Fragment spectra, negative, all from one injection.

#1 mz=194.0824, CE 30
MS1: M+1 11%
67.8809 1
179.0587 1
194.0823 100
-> Tentative composition C10H12NO3-. This scan alone may not settle the call. Elutes at 12.8 min.

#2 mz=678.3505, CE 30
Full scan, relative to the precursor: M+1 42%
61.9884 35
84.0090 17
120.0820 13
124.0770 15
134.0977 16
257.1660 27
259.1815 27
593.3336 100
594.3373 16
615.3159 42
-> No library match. No confident formula. Elutes at 12.3 min.

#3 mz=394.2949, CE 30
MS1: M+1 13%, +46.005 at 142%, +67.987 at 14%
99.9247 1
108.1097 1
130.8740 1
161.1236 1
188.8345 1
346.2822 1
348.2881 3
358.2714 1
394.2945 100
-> Tentative composition C21H41NNaO4-. Another ion of the same compound would help confirm this. Elutes at 13.1 min.

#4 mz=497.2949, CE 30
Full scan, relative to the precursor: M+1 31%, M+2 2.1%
67.9401 11
96.9601 44 HO4S-
287.2248 3
320.9894 2
409.2896 2
479.3362 2
497.2940 100 C27H45O6S- precursor
-> Tentative composition C27H45O6S-. This scan alone may not settle the call. Elutes at 12.9 min.
Candidates for C27H46O6S [M-H]-, with the chance of each: CC(C)CCCC(CO)C1CCC2C3CC=C4C(O)C(OS(=O)(=O)O)CCC4(C)C3CCC12C (5%); CC(C)C(CCC(C)C1CCC2C3C(O)CC4CC(=O)CCC4(C)C3CCC12C)OS(=O)(=O)O (in silico) (4%); CC(C)CCCC(COS(=O)(=O)O)C1CCC2C3CC=C4C(O)C(O)CCC4(C)C3CCC12C (3%); other (88%)

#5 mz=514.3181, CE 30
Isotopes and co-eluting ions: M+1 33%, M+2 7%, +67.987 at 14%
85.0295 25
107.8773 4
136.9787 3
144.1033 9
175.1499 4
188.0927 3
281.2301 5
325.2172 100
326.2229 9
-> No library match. No confident formula. Elutes at 12.9 min.

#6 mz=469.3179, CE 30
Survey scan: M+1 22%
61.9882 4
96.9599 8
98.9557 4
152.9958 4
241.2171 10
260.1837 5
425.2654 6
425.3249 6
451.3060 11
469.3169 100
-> Tentative composition C26H45O7-. Elutes at 12.4 min.

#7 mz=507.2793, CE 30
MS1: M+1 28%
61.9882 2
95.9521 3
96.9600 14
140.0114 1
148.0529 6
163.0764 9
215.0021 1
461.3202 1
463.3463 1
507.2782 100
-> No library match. Tentative formulas, best first: C28H43O6S- (score 0.22, explains 73%). Elutes at 12.5 min.

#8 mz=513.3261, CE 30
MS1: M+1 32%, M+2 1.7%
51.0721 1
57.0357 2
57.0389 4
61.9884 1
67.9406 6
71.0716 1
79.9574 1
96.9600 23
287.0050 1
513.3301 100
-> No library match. Tentative formulas, best first: C28H49O6S- (score 0.13, explains 36%). Elutes at 12.5 min.

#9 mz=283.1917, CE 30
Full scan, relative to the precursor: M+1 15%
50.9182 2
62.0013 2
67.9821 16
183.0122 3
221.1915 36 C15H25O-
222.1945 2
239.2015 7 C15H27O2-
265.1810 28 C16H25O3-
268.1847 2
283.1914 100 C16H27O4- precursor
-> C16H27O4-; most likely C16H28O4 as [M-H]-. No structure assigned. Class: Fatty Acyls. Elutes at 12.7 min.

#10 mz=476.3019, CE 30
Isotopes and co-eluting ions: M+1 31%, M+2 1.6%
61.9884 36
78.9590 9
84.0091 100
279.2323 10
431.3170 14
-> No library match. Tentative formulas, best first: C27H42NO6- (score 0.87, explains 74%). If C27H42NO6-: peaks explained: 279.2323 C18H31O2-, 84.0091 C3H2NO2-. Elutes at 13.0 min.

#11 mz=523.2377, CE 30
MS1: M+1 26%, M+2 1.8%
61.9882 3
96.9600 75 HO4S-
505.3533 3
523.2361 100 C27H39O8S- precursor
-> Tentative composition C27H39O8S-. Elutes at 12.5 min.
Candidates for C27H40O8S [M-H]-, with the chance of each: CC1CCC2(OC1)OC1CC3C4C(=O)C=C5CC(O)CC(OS(=O)(=O)O)C5(C)C4CCC3(C)C1C2C (21%); other (79%)

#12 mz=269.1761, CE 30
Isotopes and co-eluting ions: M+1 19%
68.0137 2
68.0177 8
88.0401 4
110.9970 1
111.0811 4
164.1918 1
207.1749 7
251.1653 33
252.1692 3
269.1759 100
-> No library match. Tentative formulas, best first: C15H25O4- (score 0.93, explains 45%). The first would be C15H26O4 as [M-H]-. If C15H25O4-: main product ions: 251.1653 C15H23O3-, 207.1749 C14H23O-, 111.0811 C7H11O-. Precursor loses H2O to 251.1653. Elutes at 12.3 min.

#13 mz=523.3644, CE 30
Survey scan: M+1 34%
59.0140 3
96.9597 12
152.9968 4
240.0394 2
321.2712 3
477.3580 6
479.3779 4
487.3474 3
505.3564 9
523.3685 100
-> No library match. No confident formula. Precursor loses CH2O2 to 477.3580. Elutes at 12.8 min.

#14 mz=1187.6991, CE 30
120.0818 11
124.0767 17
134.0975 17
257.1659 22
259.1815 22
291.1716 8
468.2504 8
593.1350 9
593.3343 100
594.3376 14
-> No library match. No confident formula. Elutes at 12.4 min.

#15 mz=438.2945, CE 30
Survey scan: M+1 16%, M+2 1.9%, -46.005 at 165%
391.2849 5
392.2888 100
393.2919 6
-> The ion is C25H41O6-. The selected precursor is its M+1 isotope peak. Elutes at 12.6 min.

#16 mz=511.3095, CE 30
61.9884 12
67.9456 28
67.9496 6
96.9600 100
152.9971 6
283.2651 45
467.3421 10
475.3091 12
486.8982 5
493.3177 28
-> The ion is C28H47O6S-. Another ion of the same compound would help confirm this. The spectrum may be mixed. Elutes at 12.6 min.

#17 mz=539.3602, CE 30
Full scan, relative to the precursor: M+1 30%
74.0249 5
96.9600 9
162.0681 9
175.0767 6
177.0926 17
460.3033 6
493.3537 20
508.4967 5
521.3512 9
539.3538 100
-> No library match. No confident formula. Precursor loses CH2O2 to 493.3537. Elutes at 12.9 min.

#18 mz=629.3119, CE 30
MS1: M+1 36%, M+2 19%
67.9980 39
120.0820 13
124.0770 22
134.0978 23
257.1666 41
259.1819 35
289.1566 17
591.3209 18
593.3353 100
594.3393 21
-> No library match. No confident formula. Precursor loses HCl to 593.3353. Elutes at 12.4 min.

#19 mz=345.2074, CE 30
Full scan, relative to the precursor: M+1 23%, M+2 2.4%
163.0765 100 C10H11O2-
164.0792 5
301.2171 8 C20H29O2-
345.2068 60 C21H29O4- precursor
-> Tentatively 7'-carboxy-alpha-tocotrienol, CC(=CCCC1(C)CCc2c(C)c(O)c(C)c(C)c2O1)CCC(=O)O (C21H30O4, [M-H]-). Elutes at 13.0 min.
Candidates for C21H30O4 [M-H]-, with the chance of each: 7'-carboxy-alpha-tocotrienol, CC(=CCCC1(C)CCc2c(C)c(O)c(C)c(C)c2O1)CCC(=O)O (53%); CCOC(=O)C(C)=CCCC1(C)CCc2c(C)c(O)c(C)c(C)c2O1 (5%); CC(=O)Oc1c(C)c(C)c2c(c1C)CCC(C)(CCCC1(C)CO1)O2 (5%); other (37%)

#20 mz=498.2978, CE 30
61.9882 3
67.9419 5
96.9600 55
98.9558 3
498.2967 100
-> Tentative composition C27H45O6S-. The selected precursor is its M+1 isotope peak. Elutes at 12.4 min.

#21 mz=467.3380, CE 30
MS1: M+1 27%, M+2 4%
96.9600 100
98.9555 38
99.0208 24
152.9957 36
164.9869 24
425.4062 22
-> Tentative composition C27H47O6-. Another ion of the same compound would help confirm this. Elutes at 13.0 min.

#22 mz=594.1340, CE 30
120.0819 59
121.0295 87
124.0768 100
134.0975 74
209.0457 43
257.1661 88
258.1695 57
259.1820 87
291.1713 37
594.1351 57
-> The ion is C30H25O13-. The selected precursor is its M+1 isotope peak. The spectrum may be mixed. Elutes at 12.4 min.

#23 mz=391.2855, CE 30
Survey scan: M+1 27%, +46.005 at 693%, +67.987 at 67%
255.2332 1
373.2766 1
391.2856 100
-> The ion is C24H39O4-. This scan alone may not settle the call. Elutes at 13.0 min.

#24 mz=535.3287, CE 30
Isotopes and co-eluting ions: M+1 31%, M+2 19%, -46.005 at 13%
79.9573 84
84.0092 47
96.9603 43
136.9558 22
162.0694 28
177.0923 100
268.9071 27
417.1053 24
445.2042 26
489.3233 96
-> Tentative composition C30H47O8-. Elutes at 12.5 min.

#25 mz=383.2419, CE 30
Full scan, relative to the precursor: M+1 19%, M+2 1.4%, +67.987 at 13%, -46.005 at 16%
297.2457 5
315.2544 100 C18H35O4-
316.2579 4
333.2083 3
335.2217 6
337.2364 37 C18H34NaO4-
383.2414 37 C19H36NaO6- precursor
-> Tentative composition C19H36NaO6-. Another ion of the same compound would help confirm this. Elutes at 12.6 min.

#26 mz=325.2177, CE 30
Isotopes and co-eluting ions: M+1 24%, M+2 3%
63.9624 17
67.9266 28
67.9305 10
85.0295 100 C4H5O2-
135.1182 10 C10H15-
175.1496 16 C13H19-
177.0949 25
183.0125 14
293.2115 10
325.2182 76 C22H29O2- precursor
-> Tentative composition C22H29O2-. Elutes at 12.9 min.

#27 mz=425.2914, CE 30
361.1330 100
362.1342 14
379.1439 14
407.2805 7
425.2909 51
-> Tentative composition C24H41O6-. Some main peaks are unassigned, so the spectrum may be mixed. The spectrum may be mixed. Elutes at 12.7 min.

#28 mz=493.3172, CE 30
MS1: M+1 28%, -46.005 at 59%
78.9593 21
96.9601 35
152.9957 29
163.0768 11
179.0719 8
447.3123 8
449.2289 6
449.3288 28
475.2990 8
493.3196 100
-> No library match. No confident formula. Precursor loses CH2O2 to 447.3123. Elutes at 12.6 min.

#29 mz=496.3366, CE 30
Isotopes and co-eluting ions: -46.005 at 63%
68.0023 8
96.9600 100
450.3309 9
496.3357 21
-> Tentative composition C28H47O7-. The selected precursor is its M+1 isotope peak. Elutes at 12.4 min.

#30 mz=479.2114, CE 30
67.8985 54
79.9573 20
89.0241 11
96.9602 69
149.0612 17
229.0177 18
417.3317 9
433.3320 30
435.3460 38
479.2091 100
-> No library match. No confident formula. The spectrum may be mixed. Elutes at 13.1 min.

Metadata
Instrument: Thermo Scientific Q Exactive Plus
